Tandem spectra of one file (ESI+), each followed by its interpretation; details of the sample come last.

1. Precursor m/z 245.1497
84.0809 / 100 <C5H10N+ (C6H11NO4 lost)>
86.0602 / 15 <C4H8NO+ (C7H13NO3 lost)>
104.1069 / 11 <C5H14NO+ (C6H7NO3 lost)>
119.0190 / 12
143.0190 / 13
145.0347 / 12
155.0189 / 17
161.0302 / 10
167.0186 / 9
173.0294 / 14
185.0297 / 23
227.1392 / 16 <C11H19N2O3+ (H2O lost)>
228.1236 / 14 <C11H18NO4+ (NH3 lost)>
245.1487 / 12 <C11H21N2O4+ (precursor)>
Call: Ion C11H21N2O4+, likely [M+H]+ of C11H20N2O4; structure open. Confidence 0.76. Observed at 15 s.

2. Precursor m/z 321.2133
70.0654 / 8 <C4H8N+>
72.0810 / 10 <C4H10N+>
84.0809 / 9 <C5H10N+>
88.0870 / 36 <C3H10N3+>
114.0914 / 7 <C6H12NO+>
142.1339 / 10 <C7H16N3+ (C6H13NO5 lost)>
144.1020 / 5 <C7H14NO2+ (C6H15N3O3 lost)>
159.1604 / 18 <C7H19N4+ (C6H10O5 lost)>
198.1119 / 7 <C10H16NO3+ (C3H13N3O2 lost)>
201.1708 / 23 <C9H21N4O+ (C4H8O4 lost)>
216.1230 / 32 <C10H18NO4+ (C3H11N3O lost)>
234.1335 / 11 <C10H20NO5+ (C3H9N3 lost)>
285.1919 / 10 <C13H25N4O3+ (2 H2O lost)>
321.2131 / 100 <C13H29N4O5+ (precursor)>
Call: Best ion formula, uncertain: C13H29N4O5+. Confidence 0.56. Observed at 19 s.

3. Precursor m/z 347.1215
72.0812 / 5 <C4H10N+>
84.0809 / 15 <C5H10N+>
86.0964 / 4 <C5H12N+>
129.1023 / 13 <C6H13N2O+>
130.0858 / 5 <C6H12NO2+ (piece *CCCCC(N)C(=O)O)>
147.1128 / 7 <C6H15N2O2+ (piece *NCCCCC(N)C(=O)O)>
167.0218 / 14 <C5H8KN2O2+ (C7H16O5 lost)>
173.1286 / 6 <C8H17N2O2+ (C4H7KO5 lost)>
227.0793 / 30 <C8H16KN2O3+ (C4H8O4 lost)>
311.0639 / 5
312.0488 / 4
329.0744 / 21
330.0593 / 9
347.1219 / 100 <C12H24KN2O7+ (precursor)>
Call: Likely fructosyl-lysine, NC(CCCCNCC(=O)C(O)C(O)C(O)CO)C(=O)O (C12H24N2O7, [M+K]+). This ion alone may not settle the call. Confidence 0.73. Observed at 19 s.

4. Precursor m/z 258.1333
60.0812 / 3
86.0965 / 9 <C5H12N+ (C7H8O5 lost)>
97.0284 / 4 <C5H5O2+ (C7H15NO3 lost)>
104.1069 / 100 <C5H14NO+ (C7H6O4 lost)>
112.0392 / 2
124.9997 / 10
143.0576 / 3
164.1069 / 2
184.0733 / 7
210.1123 / 2
212.1279 / 5 <C11H18NO3+ (CH2O2 lost)>
258.1343 / 6 <C12H20NO5+ (precursor)>
Call: Composition C12H20NO5+; not identified further. This scan alone may not settle the call. Confidence 0.97. Observed at 23 s.

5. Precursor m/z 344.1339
97.0284 / 13 <C5H5O2+>
107.0491 / 15 <C7H7O+>
123.0440 / 19 <C7H7O2+>
127.0388 / 15 <C6H7O3+>
136.0757 / 40 <C8H10NO+>
147.0440 / 13 <C9H7O2+ (C6H15NO6 lost)>
148.0756 / 36 <C9H10NO+ (C6H12O7 lost)>
165.0546 / 48 <C9H9O3+ (C6H13NO5 lost)>
182.0811 / 47 <C9H12NO3+ (C6H10O5 lost)>
194.0810 / 17 <C10H12NO3+ (C5H10O5 lost)>
260.0916 / 13 <C14H14NO4+ (CH8O4 lost)>
280.1178 / 57 <C14H18NO5+ (CH2O2 + H2O lost)>
308.1127 / 72 <C15H18NO6+ (2 H2O lost)>
326.1233 / 100 <C15H20NO7+ (H2O lost)>
Call: [M+H]+ of C15H21NO8; probably N-Fructosyl tyrosine, O=C(O)C(Cc1ccc(O)cc1)NCC1(O)OC(CO)C(O)C1O or a near isomer. Confidence 0.83. Observed at 24 s.
Possible structures for C15H21NO8 [M+H]+ (probability): N-(1-deoxy-fructopyranos-1-yl)-tyrosine betaine, O=C(O)C(Cc1ccc(O)cc1)NCC1(O)OCC(O)C(O)C1O (0.18); N-Fructosyl tyrosine, O=C(O)C(Cc1ccc(O)cc1)NCC1(O)OC(CO)C(O)C1O (0.17); O=C(O)C(Cc1ccc(O)cc1)NCC(=O)C(O)C(O)C(O)CO (0.03); none of these (0.62)

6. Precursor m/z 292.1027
72.0810 / 57 <C4H10N+>
84.0445 / 19 <C4H6NO+>
84.0809 / 15 <C5H10N+>
91.0542 / 20 <C7H7+>
97.0284 / 68 <C5H5O2+ (C6H13NO6 lost)>
112.0392 / 23 <C5H6NO2+ (C6H12O6 lost)>
130.0499 / 25 <C5H8NO3+ (C6H10O5 lost)>
143.0577 / 24
147.0440 / 62 <C9H7O2+ (C2H11NO6 lost)>
148.0603 / 25 <C5H10NO4+ (C6H8O4 lost)>
204.1018 / 100
226.0708 / 37 <C10H12NO5+ (CH6O3 lost)>
274.0918 / 26 <C11H16NO7+ (H2O lost)>
275.1751 / 32
Call: Best ion formula, uncertain: C11H18NO8+. Confidence 0.87. Observed at 27 s.

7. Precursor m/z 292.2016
72.0810 / 55 <C4H10N+>
91.0542 / 46 <C7H7+>
97.0284 / 99 <C5H5O2+ (C11H21N3 lost)>
112.0392 / 47 <C5H6NO2+ (C11H20N2 lost)>
120.0807 / 33 <C8H10N+ (C8H16N2O2 lost)>
143.0576 / 47
147.0439 / 62 <C9H7O2+ (C7H19N3 lost)>
198.0911 / 30
204.1018 / 100 <C12H14NO2+ (C4H12N2 lost)>
226.0704 / 21
244.0967 / 37
246.1138 / 41
275.1757 / 30 <C16H23N2O2+ (NH3 lost)>
292.2024 / 27 <C16H26N3O2+ (precursor)>
Call: Best ion formula, uncertain: C16H26N3O2+. Confidence 0.52. Observed at 29 s.

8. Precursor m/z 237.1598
72.0810 / 60 <C4H10N+ (C9H11NO2 lost)>
84.0809 / 3
86.0965 / 3
89.1073 / 3
107.0491 / 45 <C7H7O+ (C6H14N2O lost)>
120.0807 / 45 <C8H10N+ (C5H11NO2 lost)>
123.0552 / 8 <C6H7N2O+ (C7H14O lost)>
146.0596 / 2
148.1119 / 7 <C10H14N+ (C3H7NO2 lost)>
149.0596 / 19 <C9H9O2+ (C4H12N2 lost)>
175.1228 / 6 <C11H15N2+ (C2H6O2 lost)>
178.0862 / 3
220.1332 / 100 <C13H18NO2+ (NH3 lost)>
237.1597 / 42 <C13H21N2O2+ (precursor)>
Call: Tentatively N-(4-aminobutyl)-3-(4-hydroxyphenyl)propanimidic acid, NCCCCNC(=O)CCc1ccc(O)cc1 (C13H20N2O2, [M+H]+). Confidence 0.64. Observed at 37 s.
Possible structures for C13H20N2O2 [M+H]+ (probability): N-(4-aminobutyl)-3-(4-hydroxyphenyl)propanimidic acid, NCCCCNC(=O)CCc1ccc(O)cc1 (0.64); N-(4-aminobutyl)-3-(2-hydroxyphenyl)propanamide, NCCCCNC(=O)CCc1ccccc1O (0.03); none of these (0.33)

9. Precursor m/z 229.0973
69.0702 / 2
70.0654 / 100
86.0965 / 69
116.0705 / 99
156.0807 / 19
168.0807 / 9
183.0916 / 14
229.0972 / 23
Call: Composition C13H13N2O2+; not identified further. This scan alone may not settle the call. Observed at 44 s.

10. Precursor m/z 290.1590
69.0338 / 15 <C4H5O+>
85.0285 / 13 <C4H5O2+>
86.0965 / 79 <C5H12N+>
97.0284 / 19 <C5H5O2+ (C8H19NO4 lost)>
102.0550 / 40 <C4H8NO2+ (C9H16O4 lost)>
127.0389 / 17 <C6H7O3+ (C7H17NO3 lost)>
131.0815 / 20
143.0577 / 13
146.1175 / 54 <C7H16NO2+ (C6H8O4 lost)>
212.1281 / 29 <C11H18NO3+ (C2H6O3 lost)>
224.1281 / 23 <C12H18NO3+ (CH6O3 lost)>
230.1387 / 32 <C11H20NO4+ (C2H4O2 lost)>
272.1491 / 100 <C13H22NO5+ (H2O lost)>
290.1606 / 49 <C13H24NO6+ (precursor)>
Call: Best ion formula, uncertain: C13H24NO6+. Confidence 0.56. Observed at 47 s.
Possible structures for C13H25NO7 [M+H-H2O]+ (probability): COC(=O)C(CC(C)C)NCC(=O)C(O)C(O)C(O)CO (in silico) (0.11); none of these (0.89)

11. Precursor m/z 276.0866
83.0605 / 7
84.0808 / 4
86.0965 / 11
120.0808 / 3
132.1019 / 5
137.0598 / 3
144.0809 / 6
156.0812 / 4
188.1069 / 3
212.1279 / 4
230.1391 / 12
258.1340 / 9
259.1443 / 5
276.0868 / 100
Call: Composition C14H14NO5+; not identified further. This scan alone may not settle the call. Observed at 47 s.

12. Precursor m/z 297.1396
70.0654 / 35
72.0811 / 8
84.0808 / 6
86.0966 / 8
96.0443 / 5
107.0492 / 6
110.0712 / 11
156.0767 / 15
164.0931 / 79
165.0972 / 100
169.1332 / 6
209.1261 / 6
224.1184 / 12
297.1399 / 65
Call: Losses from the precursor: C5H8O4 to 165.0972. Small ions: 169.1332 C9H17N2O+, 156.0767 C6H10N3O2+, 110.0712 C5H8N3+, 96.0443 C5H6NO+, 86.0966 C5H12N+, 84.0808 C5H10N+, 72.0811 C4H10N+, 70.0654 C4H8N+. Observed at 56 s.

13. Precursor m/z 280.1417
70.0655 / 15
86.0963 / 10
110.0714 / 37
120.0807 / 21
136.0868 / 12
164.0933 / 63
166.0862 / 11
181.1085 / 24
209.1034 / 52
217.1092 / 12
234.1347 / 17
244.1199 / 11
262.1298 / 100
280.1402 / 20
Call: Losses from the precursor: 2 H2O to 244.1199. Small ions: 164.0933 C7H10N5+, 136.0868 C7H10N3+, 120.0807 C8H10N+, 110.0714 C5H8N3+, 86.0963 C5H12N+, 70.0655 C4H8N+. Observed at 60 s.

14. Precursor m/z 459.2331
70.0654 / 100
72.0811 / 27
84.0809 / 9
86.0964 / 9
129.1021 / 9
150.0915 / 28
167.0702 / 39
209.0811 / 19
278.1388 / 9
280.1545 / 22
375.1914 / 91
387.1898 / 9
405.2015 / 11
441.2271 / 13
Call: Losses from the precursor: 3 H2O to 405.2015. Small ions: 150.0915 C9H12NO+, 129.1021 C6H13N2O+, 86.0964 C5H12N+, 84.0809 C5H10N+, 72.0811 C4H10N+, 70.0654 C4H8N+. Tentative formulas, best first: C21H35N2O9+ 0.30. Observed at 68 s.

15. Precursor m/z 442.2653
70.0654 / 100 <C4H8N+>
86.0965 / 40 <C5H12N+>
115.0863 / 12 <C5H11N2O+>
116.0707 / 29 <C5H10NO2+>
157.1336 / 12 <C8H17N2O+>
183.1491 / 75 <C10H19N2O+>
185.1283 / 33 <C9H17N2O2+>
187.1076 / 11 <C8H15N2O3+>
203.1390 / 10 <C9H19N2O3+>
211.1442 / 53 <C11H19N2O2+>
240.1340 / 10 <C11H18N3O3+>
256.1654 / 28 <C12H22N3O3+ (C8H14N2O3 lost)>
300.1916 / 53 <C14H26N3O4+ (C6H10N2O2 lost)>
327.2025 / 11 <C15H27N4O4+ (C5H9NO2 lost)>
Call: Ion C20H36N5O6+, likely [M+H]+ of C20H35N5O6; structure open. Confidence 0.90. Observed at 77 s.

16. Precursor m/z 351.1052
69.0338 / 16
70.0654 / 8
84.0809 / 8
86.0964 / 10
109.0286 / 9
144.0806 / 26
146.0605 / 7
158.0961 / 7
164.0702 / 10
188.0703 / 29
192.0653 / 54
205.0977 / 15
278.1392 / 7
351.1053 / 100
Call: Small ions: 158.0961 C11H12N+, 144.0806 C10H10N+, 109.0286 C6H5O2+, 86.0964 C5H12N+, 84.0809 C5H10N+, 70.0654 C4H8N+, 69.0338 C4H5O+. Observed at 84 s.

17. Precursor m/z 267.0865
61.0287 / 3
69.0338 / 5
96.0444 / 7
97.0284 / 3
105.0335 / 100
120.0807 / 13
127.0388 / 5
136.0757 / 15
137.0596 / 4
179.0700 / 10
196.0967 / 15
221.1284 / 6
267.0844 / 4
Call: Losses from the precursor: C6H10O5 to 105.0335. Tentative formulas, best first: C13H15O6+ 0.56. Assuming C13H15O6+: main product ions: 179.0700 C10H11O3+, 137.0596 C8H9O2+, 127.0388 C6H7O3+, 105.0335 C7H5O+, 69.0338 C4H5O+. Observed at 84 s.

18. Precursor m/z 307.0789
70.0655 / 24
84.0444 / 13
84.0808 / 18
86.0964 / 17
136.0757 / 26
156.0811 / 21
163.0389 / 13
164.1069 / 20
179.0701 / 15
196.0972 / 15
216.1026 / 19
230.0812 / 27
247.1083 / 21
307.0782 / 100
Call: Small ions: 156.0811 C11H10N+, 136.0757 C8H10NO+, 86.0964 C5H12N+, 84.0808 C5H10N+, 84.0444 C4H6NO+, 70.0655 C4H8N+. Observed at 87 s.

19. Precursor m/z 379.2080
70.0655 / 12 <C4H8N+>
72.0809 / 16 <C4H10N+>
84.0809 / 13 <C5H10N+>
86.0965 / 45 <C5H12N+>
96.0444 / 9 <C5H6NO+>
120.0805 / 10 <C8H10N+>
147.0443 / 11 <C9H7O2+>
164.1069 / 35 <C10H14NO+>
182.0815 / 17 <C9H12NO3+ (C7H19NO5 lost)>
212.1280 / 12 <C11H18NO3+ (C5H13NO5 lost)>
217.1546 / 13 <C10H21N2O3+ (C6H10O5 lost)>
230.1384 / 23 <C11H20NO4+ (C5H11NO4 lost)>
295.1652 / 100 <C15H23N2O4+ (CH8O4 lost)>
343.1870 / 41 <C16H27N2O6+ (2 H2O lost)>
Call: Best ion formula, uncertain: C16H31N2O8+. Confidence 0.70. Observed at 87 s.

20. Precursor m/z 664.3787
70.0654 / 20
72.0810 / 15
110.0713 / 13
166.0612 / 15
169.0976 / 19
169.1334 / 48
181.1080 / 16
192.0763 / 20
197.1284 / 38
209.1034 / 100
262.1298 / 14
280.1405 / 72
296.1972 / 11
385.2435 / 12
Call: Small ions: 169.1334 C9H17N2O+, 169.0976 C8H13N2O2+, 110.0713 C5H8N3+, 72.0810 C4H10N+, 70.0654 C4H8N+. Observed at 89 s.

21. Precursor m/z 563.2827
70.0654 / 91 <C4H8N+>
115.0867 / 15 <C5H11N2O+>
136.0760 / 9 <C8H10NO+>
141.1023 / 50 <C7H13N2O+>
169.0970 / 100 <C8H13N2O2+>
182.0810 / 21 <C9H12NO3+>
187.1073 / 16 <C8H15N2O3+>
235.1070 / 7 <C12H15N2O3+>
240.1347 / 60 <C11H18N3O3+>
253.1183 / 10 <C12H17N2O4+>
311.1703 / 21 <C13H27O8+>
354.2138 / 7 <C16H28N5O4+>
382.2080 / 12 <C17H28N5O5+ (C9H11NO3 lost)>
421.2064 / 37
Call: Best ion formula, uncertain: C26H39N6O8+. Confidence 0.76. Observed at 96 s.

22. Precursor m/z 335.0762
111.0076 / 6 <C5H3O3+>
149.0233 / 50 <C8H5O3+ (C8H10O5 lost)>
153.0182 / 100 <C7H5O4+ (C9H10O4 lost)>
153.0544 / 24 <C8H9O3+ (C8H6O5 lost)>
167.0339 / 10 <C8H7O4+ (C8H8O4 lost)>
181.0496 / 6 <C9H9O4+ (C7H6O4 lost)>
195.0286 / 16 <C9H7O5+ (C7H8O3 lost)>
229.0494 / 13 <C13H9O4+ (C3H6O4 lost)>
233.0444 / 24 <C12H9O5+ (C4H6O3 lost)>
243.0652 / 6 <C14H11O4+ (C2H4O4 lost)>
257.0443 / 23 <C14H9O5+ (C2H6O3 lost)>
261.0757 / 28 <C14H13O5+ (C2H2O3 lost)>
289.0705 / 58 <C15H13O6+ (CH2O2 lost)>
317.0656 / 16 <C16H13O7+ (H2O lost)>
Call: [M+H]+ of C16H14O8; a weak lead is Hovenitin II, COc1cc(C2Oc3cc(O)cc(O)c3C(=O)C2O)cc(O)c1O or something close to it. Confidence 0.51. Observed at 97 s.
Possible structures for C16H14O8 [M+H]+ (probability): Hovenitin II, COc1cc(C2Oc3cc(O)cc(O)c3C(=O)C2O)cc(O)c1O (0.05); COc1c(O)cc(C2Oc3cc(O)cc(O)c3C(=O)C2O)cc1O (0.05); COc1c(O)cc(CC2(O)Oc3cc(O)cc(O)c3C2=O)cc1O (0.04); none of these (0.86)

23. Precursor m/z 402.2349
70.0654 / 5 <C4H8N+>
72.0811 / 45 <C4H10N+>
86.0965 / 100 <C5H12N+>
115.0500 / 4
116.0706 / 4
129.1018 / 4
136.0756 / 4 <C8H10NO+>
175.1070 / 16 <C7H15N2O3+>
183.1122 / 3
185.1646 / 5 <C10H21N2O+>
200.1389 / 5 <C9H18N3O2+>
228.1342 / 37 <C10H18N3O3+ (C7H14N2O3 lost)>
299.2085 / 10 <C14H27N4O3+ (C3H5NO3 lost)>
327.2038 / 5
Call: Ion C17H32N5O6+, likely [M+H]+ of C17H31N5O6; structure open. Confidence 0.76. Observed at 101 s.

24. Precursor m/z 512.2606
70.0655 / 24 <C4H8N+>
112.0757 / 27 <C6H10NO+>
114.0914 / 21 <C6H12NO+>
131.1177 / 26 <C6H15N2O+>
143.1180 / 26 <C7H15N2O+>
157.1336 / 48 <C8H17N2O+>
163.0389 / 52 <C9H7O3+>
166.0861 / 14 <C9H12NO2+>
220.0970 / 36 <C12H14NO3+>
333.1807 / 100 <C18H25N2O4+ (C6H13NO5 lost)>
382.1511 / 11 <C21H22N2O5+•>
428.2191 / 16 <C23H30N3O5+ (CH8O4 lost)>
458.2260 / 11 <C21H34N2O9+•>
512.2595 / 30 <C24H38N3O9+ (precursor)>
Call: Best ion formula, uncertain: C24H38N3O9+. Confidence 0.76. Observed at 104 s.

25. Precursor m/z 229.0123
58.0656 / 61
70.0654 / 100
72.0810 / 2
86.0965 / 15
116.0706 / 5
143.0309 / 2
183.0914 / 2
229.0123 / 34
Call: Unknown. Observed at 109 s.

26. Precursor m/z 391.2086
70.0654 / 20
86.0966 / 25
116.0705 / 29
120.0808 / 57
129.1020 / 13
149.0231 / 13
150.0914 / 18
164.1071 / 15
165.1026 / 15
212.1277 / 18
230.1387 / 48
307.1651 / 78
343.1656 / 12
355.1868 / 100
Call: Losses from the precursor: 2 H2O to 355.1868. Tentative formulas, best first: C18H27N6O4+ 0.77; C17H31N2O8+ 0.23. Top candidate: [M+H]+ of C18H26N6O4. Assuming C18H27N6O4+: fragment formulas: 355.1868 C18H23N6O2+, 307.1651 C16H23N2O4+, 230.1387 C11H20NO4+, 212.1277 C11H18NO3+, 165.1026 C9H13N2O+, 164.1071 C10H14NO+, 150.0914 C9H12NO+, 149.0231 C8H5O3+, 129.1020 C6H13N2O+, 120.0808 C8H10N+, 116.0705 C5H10NO2+, 86.0966 C5H12N+, 70.0654 C4H8N+. Observed at 110 s.

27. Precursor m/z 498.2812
70.0654 / 8 <C4H8N+>
84.0808 / 10 <C5H10N+>
99.0439 / 8 <C5H7O2+>
114.0913 / 30 <C6H12NO+>
131.1178 / 8 <C6H15N2O+>
143.1177 / 15 <C7H15N2O+>
166.0862 / 22 <C9H12NO2+>
206.1175 / 41 <C12H16NO2+>
279.1703 / 13 <C15H23N2O3+>
319.2016 / 100 <C18H27N2O3+ (C6H13NO5 lost)>
414.2387 / 21 <C23H32N3O4+ (CH8O4 lost)>
444.2487 / 14 <C24H34N3O5+ (3 H2O lost)>
480.2704 / 8 <C24H38N3O7+ (H2O lost)>
498.2810 / 22 <C24H40N3O8+ (precursor)>
Call: Best ion formula, uncertain: C24H40N3O8+. Confidence 0.70. Observed at 116 s.

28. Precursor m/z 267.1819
70.0654 / 8 <C4H8N+ (C9H15N3O2 lost)>
71.0606 / 13 <C3H7N2+ (C10H16N2O2 lost)>
72.0810 / 6 <C4H10N+ (C9H13N3O2 lost)>
84.0807 / 5 <C5H10N+ (C8H13N3O2 lost)>
105.0335 / 12 <C7H5O+ (C6H18N4O lost)>
134.0963 / 49 <C9H12N+ (C4H11N3O2 lost)>
161.1072 / 19 <C10H13N2+ (C3H10N2O2 lost)>
162.0911 / 6 <C10H12NO+ (C3H11N3O lost)>
179.1181 / 7 <C10H15N2O+ (C3H8N2O lost)>
180.1017 / 24 <C10H14NO2+ (C3H9N3 lost)>
204.1126 / 7 <C11H14N3O+ (C2H9NO lost)>
249.1705 / 5 <C13H21N4O+ (H2O lost)>
250.1552 / 10 <C13H20N3O2+ (NH3 lost)>
267.1822 / 100 <C13H23N4O2+ (precursor)>
Call: Best ion formula, uncertain: C13H23N4O2+. Confidence 0.73. Observed at 122 s.

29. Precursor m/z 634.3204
70.0654 / 72 <C4H8N+>
115.0866 / 15 <C5H11N2O+>
141.1022 / 54 <C7H13N2O+>
143.0814 / 33 <C6H11N2O2+>
169.0971 / 100 <C8H13N2O2+>
182.0811 / 20 <C9H12NO3+>
186.1239 / 8 <C8H16N3O2+>
240.1344 / 58 <C11H18N3O3+>
253.1181 / 11 <C12H17N2O4+>
311.1715 / 19 <C14H23N4O4+>
354.2141 / 6 <C16H28N5O4+>
382.2088 / 12 <C17H28N5O5+>
421.2077 / 39 <C20H29N4O6+>
453.2463 / 8 <C20H33N6O6+ (C9H11NO3 lost)>
Call: Ion C29H44N7O9+, likely [M+H]+ of C29H43N7O9; structure open. Confidence 0.86. Observed at 125 s.
Possible structures for C29H43N7O9 [M+H]+ (probability): CC(NC(=O)C(C)NC(=O)C1CCCN1C(=O)C(CC(N)=O)NC(=O)C(N)C(C)C)C(=O)NC(Cc1ccc(O)cc1)C(=O)O (in silico) (0.17); none of these (0.83)

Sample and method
Source given for the study: environmental samples
Acquired on: Q Exactive
Method: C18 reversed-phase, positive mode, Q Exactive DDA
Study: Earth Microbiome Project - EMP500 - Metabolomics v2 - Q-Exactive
